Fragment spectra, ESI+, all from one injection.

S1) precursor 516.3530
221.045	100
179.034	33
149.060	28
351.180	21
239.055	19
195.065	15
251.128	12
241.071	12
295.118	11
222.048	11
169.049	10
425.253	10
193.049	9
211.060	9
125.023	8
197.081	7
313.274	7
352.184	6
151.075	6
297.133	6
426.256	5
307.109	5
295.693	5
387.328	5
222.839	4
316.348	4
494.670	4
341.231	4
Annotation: Ion C27H50NO8+, likely [M+NH4]+ of C27H46O8; structure open. RT 408 s.
Peak formulas, by exact mass: 125.023 C6H5O3+; 149.060 C9H9O2+; 151.075 C9H11O2+; 169.049 C8H9O4+; 179.034 C9H7O4+; 193.049 C10H9O4+; 195.065 C10H11O4+; 197.081 C10H13O4+; 211.060 C10H11O5+; 221.045 C11H9O5+; 239.055 C11H11O6+; 241.071 C11H13O6+; 251.128 C14H19O4+; 313.274 C19H37O3+

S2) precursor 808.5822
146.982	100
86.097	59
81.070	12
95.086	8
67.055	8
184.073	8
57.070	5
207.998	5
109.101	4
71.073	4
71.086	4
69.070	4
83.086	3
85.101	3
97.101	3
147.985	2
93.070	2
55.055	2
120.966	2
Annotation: Ion C44H84NNaO8P+, likely [M+Na]+ of C44H84NO8P; structure open. Likely class: Glycerophospholipids. RT 408 s.
Peak formulas, by exact mass: 57.070 C4H9+; 67.055 C5H7+; 81.070 C6H9+; 86.097 C5H12N+; 95.086 C7H11+; 109.101 C8H13+; 146.982 C2H5NaO4P+; 207.998 C3H8NNaO6P+

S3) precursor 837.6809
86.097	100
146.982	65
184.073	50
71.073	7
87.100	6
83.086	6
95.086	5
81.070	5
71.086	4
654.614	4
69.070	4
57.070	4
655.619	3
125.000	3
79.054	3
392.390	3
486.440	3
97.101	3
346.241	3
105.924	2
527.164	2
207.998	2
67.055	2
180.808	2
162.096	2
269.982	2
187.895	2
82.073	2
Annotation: Fragments with one fitting formula: 95.086 C7H11+, 86.097 C5H12N+, 83.086 C6H11+. RT 408 s.

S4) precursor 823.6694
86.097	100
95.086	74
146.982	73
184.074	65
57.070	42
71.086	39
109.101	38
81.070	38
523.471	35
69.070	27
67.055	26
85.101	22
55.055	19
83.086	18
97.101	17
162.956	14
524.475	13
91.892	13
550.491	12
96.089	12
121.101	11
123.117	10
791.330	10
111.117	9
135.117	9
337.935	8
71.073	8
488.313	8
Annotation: Fragments with one fitting formula: 135.117 C10H15+, 123.117 C9H15+, 121.101 C9H13+, 111.117 C8H15+, 109.101 C8H13+, 97.101 C7H13+, 95.086 C7H11+, 86.097 C5H12N+, 85.101 C6H13+, 83.086 C6H11+, 81.070 C6H9+, 71.086 C5H11+, 69.070 C5H9+, 67.055 C5H7+. RT 411 s.

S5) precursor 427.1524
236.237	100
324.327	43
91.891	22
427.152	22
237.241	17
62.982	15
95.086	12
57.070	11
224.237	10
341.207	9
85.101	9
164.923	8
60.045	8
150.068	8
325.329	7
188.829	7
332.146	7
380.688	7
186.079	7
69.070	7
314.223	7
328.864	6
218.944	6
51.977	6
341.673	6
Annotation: Fragments with one fitting formula: 95.086 C7H11+, 85.101 C6H13+, 69.070 C5H9+. RT 411 s.

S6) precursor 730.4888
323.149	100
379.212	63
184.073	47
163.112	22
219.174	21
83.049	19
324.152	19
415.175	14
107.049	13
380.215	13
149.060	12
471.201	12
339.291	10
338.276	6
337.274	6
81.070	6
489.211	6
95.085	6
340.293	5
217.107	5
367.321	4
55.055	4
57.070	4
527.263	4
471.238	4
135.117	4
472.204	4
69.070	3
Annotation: Fragments with one fitting formula: 163.112 C11H15O+, 107.049 C7H7O+, 95.085 C7H11+, 83.049 C5H7O+, 81.070 C6H9+. RT 412 s.

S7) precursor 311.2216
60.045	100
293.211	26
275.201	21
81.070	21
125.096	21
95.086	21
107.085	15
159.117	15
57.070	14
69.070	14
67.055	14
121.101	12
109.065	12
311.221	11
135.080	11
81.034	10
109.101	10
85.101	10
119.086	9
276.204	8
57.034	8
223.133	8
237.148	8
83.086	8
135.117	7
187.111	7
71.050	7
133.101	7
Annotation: Composition C18H31O4+; not identified further. RT 412 s.
Peak formulas, by exact mass: 57.034 C3H5O+; 57.070 C4H9+; 67.055 C5H7+; 69.070 C5H9+; 71.050 C4H7O+; 81.034 C5H5O+; 81.070 C6H9+; 83.086 C6H11+; 85.101 C6H13+; 95.086 C7H11+; 107.085 C8H11+; 109.065 C7H9O+; 109.101 C8H13+; 119.086 C9H11+; 121.101 C9H13+; 125.096 C8H13O+; 133.101 C10H13+; 135.080 C9H11O+; 135.117 C10H15+; 159.117 C12H15+; 223.133 C13H19O3+ (C5H12O lost); 237.148 C14H21O3+ (C4H10O lost); 275.201 C18H27O2+ (2 H2O lost); 293.211 C18H29O3+ (H2O lost); 311.221 C18H31O4+ precursor

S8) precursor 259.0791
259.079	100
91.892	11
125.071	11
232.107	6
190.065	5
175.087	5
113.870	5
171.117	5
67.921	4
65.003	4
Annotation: Composition C9H16NaO7+; not identified further. This ion alone may not settle the call. RT 413 s.

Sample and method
Source: Homo sapiens
Instrument: Q Exactive
Study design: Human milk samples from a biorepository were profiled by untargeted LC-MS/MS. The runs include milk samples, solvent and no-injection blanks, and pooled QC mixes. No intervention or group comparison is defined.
Run details: material: human milk
Repository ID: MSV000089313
